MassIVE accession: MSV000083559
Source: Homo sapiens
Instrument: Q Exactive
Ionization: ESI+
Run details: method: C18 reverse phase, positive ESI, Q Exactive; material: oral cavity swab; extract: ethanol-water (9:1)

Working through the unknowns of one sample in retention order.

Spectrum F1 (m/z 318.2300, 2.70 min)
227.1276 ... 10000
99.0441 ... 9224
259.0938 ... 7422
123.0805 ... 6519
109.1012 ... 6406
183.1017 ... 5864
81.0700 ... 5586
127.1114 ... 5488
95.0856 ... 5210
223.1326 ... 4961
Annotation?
Fragments with one fitting formula: 109.1012 C8H13+, 95.0856 C7H11+, 81.0700 C6H9+.

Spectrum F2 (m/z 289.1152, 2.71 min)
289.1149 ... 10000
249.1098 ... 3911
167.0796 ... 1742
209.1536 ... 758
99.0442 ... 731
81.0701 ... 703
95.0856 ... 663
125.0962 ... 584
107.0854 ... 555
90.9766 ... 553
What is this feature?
Fragments with one fitting formula: 107.0854 C8H11+, 95.0856 C7H11+, 81.0701 C6H9+.

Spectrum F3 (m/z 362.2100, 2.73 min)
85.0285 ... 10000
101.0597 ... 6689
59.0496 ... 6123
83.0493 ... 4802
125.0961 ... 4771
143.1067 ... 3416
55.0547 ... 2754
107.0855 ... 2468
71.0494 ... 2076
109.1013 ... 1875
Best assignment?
Ranked ion formulas (unconfirmed): C24H28NO2+ (100% of fragment height); C17H33NO5P+ (100% of fragment height). Fragments with one fitting formula: 109.1013 C8H13+, 107.0855 C8H11+, 85.0285 C4H5O2+, 59.0496 C3H7O+, 55.0547 C4H7+.
